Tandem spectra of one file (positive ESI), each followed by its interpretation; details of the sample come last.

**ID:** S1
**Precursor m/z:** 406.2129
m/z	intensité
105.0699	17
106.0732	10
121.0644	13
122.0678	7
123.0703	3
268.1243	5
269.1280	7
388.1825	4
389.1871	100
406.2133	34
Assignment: Tentative composition C22H30NO6+. The selected precursor is its M+2 isotope peak. Eluted at 0.5 min.

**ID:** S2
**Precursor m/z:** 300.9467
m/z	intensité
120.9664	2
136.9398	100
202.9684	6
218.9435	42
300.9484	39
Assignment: Reads as inorganic or metal-containing ion. Estimated probability 0.80. Eluted at 0.4 min.

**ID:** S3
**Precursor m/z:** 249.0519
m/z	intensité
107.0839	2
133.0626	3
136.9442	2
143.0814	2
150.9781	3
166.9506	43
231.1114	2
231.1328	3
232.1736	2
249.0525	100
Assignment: Reads as inorganic or metal-containing ion. Estimated probability 0.80. Eluted at 0.5 min.

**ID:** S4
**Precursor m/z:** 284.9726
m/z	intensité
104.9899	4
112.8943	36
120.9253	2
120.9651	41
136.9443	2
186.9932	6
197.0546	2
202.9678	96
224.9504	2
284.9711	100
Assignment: Reads as inorganic or metal-containing ion. Estimated probability 0.80. Eluted at 0.4 min.

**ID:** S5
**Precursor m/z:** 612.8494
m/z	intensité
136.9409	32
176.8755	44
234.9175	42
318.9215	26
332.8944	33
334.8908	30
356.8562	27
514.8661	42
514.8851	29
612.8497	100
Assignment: Reads as inorganic or metal-containing ion. Estimated probability 0.80. Eluted at 0.5 min.

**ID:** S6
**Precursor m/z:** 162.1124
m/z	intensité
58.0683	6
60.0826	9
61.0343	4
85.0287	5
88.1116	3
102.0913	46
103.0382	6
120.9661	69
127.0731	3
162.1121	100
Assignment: Ion formula C7H16NO3+; adduct and structure open. Eluted at 0.4 min.

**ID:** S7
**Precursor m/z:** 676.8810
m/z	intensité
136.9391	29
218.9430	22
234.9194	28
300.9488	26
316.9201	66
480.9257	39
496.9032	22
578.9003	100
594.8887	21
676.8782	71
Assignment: Reads as inorganic or metal-containing ion. Estimated probability 0.80. Eluted at 0.5 min.

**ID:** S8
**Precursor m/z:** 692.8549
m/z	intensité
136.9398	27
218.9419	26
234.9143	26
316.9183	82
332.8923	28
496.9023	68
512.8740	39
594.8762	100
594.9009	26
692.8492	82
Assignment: Reads as inorganic or metal-containing ion. Estimated probability 0.80. Eluted at 0.5 min.

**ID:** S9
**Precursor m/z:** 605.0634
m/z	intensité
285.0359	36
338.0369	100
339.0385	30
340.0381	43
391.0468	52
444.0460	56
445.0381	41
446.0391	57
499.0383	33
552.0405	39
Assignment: Reads as inorganic or metal-containing ion. A better scan would help confirm this. Estimated probability 0.78. Eluted at 0.3 min.

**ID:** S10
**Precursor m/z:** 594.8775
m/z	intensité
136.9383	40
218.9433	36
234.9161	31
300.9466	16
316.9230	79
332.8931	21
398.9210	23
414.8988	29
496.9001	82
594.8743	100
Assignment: Reads as inorganic or metal-containing ion. Estimated probability 0.80. Eluted at 0.4 min.

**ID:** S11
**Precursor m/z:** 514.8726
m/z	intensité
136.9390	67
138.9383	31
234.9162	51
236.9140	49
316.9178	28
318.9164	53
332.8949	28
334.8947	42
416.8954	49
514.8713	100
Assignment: Reads as inorganic or metal-containing ion. Estimated probability 0.80. Eluted at 0.4 min.

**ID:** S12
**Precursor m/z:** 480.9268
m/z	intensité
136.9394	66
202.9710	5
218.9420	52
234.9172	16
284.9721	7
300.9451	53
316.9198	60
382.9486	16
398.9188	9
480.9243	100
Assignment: Reads as inorganic or metal-containing ion. Estimated probability 0.80. Eluted at 0.4 min.

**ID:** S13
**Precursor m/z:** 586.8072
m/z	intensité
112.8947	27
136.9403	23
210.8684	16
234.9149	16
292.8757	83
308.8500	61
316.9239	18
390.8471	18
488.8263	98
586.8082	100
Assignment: Reads as inorganic or metal-containing ion. Estimated probability 0.80. Eluted at 0.4 min.

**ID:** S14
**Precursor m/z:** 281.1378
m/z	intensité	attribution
69.0341	14	C4H5O+
107.0854	30	C8H11+
129.0518	9
133.0644	14	C9H9O+
135.0797	100	C9H11O+
147.0631	18
149.0232	33	C8H5O3+
150.0268	47
151.0273	64
207.0915	12
Assignment: Likely formula C15H20O5 ([M+H]+, ion C15H21O5+). Estimated probability 0.74. Eluted at 0.5 min.

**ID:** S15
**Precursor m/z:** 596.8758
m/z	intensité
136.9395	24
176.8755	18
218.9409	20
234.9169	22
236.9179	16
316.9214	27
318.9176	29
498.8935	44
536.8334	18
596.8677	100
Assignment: Reads as inorganic or metal-containing ion. Estimated probability 0.80. Eluted at 0.4 min.

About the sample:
Run type: pooled QC
Method: positive mode
Study: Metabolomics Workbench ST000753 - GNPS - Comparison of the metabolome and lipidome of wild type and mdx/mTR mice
Tags: Metabolomics Workbench, ST000753, MS analysis
